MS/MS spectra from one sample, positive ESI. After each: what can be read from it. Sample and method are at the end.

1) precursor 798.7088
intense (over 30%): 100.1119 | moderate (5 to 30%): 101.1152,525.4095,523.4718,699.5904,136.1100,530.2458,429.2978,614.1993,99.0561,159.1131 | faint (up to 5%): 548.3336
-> Small ions: 100.1119 C6H14N+, 99.0561 C4H7N2O+. No confident formula. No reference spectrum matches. RT 786 s.

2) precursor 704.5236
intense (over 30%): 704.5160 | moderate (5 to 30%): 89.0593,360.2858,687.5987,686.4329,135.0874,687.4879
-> Neutral losses: NH3 to 687.4879. Small ions: 89.0593 C4H9O2+. Commonly read as 89.0593 (polyethylene glycol unit), though other structures fit. No confident formula. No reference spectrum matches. RT 732 s.

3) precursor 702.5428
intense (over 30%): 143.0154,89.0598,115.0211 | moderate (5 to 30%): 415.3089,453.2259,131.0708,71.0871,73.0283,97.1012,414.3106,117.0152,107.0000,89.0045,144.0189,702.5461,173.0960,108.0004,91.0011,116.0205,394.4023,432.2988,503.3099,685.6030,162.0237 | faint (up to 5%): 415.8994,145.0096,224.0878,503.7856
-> Small ions: 131.0708 C6H11O3+, 97.1012 C7H13+, 89.0598 C4H9O2+, 73.0283 C3H5O2+. Commonly read as 89.0598 (polyethylene glycol unit), though other structures fit. No confident formula. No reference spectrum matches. RT 800 s.

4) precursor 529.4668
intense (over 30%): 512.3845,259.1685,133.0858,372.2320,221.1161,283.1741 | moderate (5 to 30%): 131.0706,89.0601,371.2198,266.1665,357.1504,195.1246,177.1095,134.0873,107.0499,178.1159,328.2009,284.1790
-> Small ions: 131.0706 C6H11O3+, 107.0499 C7H7O+, 89.0601 C4H9O2+. Commonly read as 89.0601 (polyethylene glycol unit), though other structures fit. No confident formula. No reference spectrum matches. RT 784 s.

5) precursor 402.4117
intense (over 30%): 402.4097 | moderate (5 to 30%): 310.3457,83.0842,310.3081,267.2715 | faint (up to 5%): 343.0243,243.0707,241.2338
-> Composition C28H52N+; not identified further. RT 815 s.

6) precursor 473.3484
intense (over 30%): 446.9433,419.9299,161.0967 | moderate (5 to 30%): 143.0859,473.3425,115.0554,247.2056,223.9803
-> Tentative composition C24H50NaO7+. This ion alone may not settle the call. Much of the strong signal is not assigned to this ion. RT 746 s.

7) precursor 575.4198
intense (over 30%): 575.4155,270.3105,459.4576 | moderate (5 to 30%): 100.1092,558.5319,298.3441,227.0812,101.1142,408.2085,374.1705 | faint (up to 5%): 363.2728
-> Tentative composition C29H60NaO9+. This ion alone may not settle the call. Much of the strong signal is not assigned to this ion. RT 792 s.

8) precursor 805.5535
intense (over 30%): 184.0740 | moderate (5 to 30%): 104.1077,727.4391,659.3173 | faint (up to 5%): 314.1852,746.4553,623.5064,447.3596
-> A weak lead: SM 40:8;O4, C45H77N2O8P, [M+H]+. (p = 0.58). RT 805 s.
Peak formulas, by exact mass: 104.1077 C5H14NO+ | 184.0740 C5H15NO4P+

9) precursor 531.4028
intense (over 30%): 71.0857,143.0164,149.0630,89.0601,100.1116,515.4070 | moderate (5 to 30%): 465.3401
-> Formula candidates: C32H55N2O2S+ (score 0.58, explains 88%). If right, neutral C32H54N2O2S, [M+H]+. If C32H55N2O2S+: main product ions: 149.0630 C6H13O2S+, 143.0164 C6H7O2S+, 100.1116 C6H14N+, 71.0857 C5H11+. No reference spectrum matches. RT 756 s.

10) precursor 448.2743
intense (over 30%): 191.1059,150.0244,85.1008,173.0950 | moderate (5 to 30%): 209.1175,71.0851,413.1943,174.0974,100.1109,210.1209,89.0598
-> Small ions: 100.1109 C6H14N+, 89.0598 C4H9O2+, 85.1008 C6H13+, 71.0851 C5H11+. No confident formula. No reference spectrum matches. RT 734 s.

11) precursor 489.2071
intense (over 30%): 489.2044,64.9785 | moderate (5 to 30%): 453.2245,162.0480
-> Tentative composition C26H31ClN4NaO2+. (p = 0.51). RT 833 s.
Peak formulas, by exact mass: 64.9785 CH2ClO+ | 453.2245 C26H30N4NaO2+ loss of HCl | 489.2044 C26H31ClN4NaO2+ precursor

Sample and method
Acquired on: 6560 Q-TOF LC/MS
Study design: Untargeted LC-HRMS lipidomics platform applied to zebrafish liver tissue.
Sample metadata: run type: pooled QC
Dataset: Lipidomics of zebrafish liver tissues
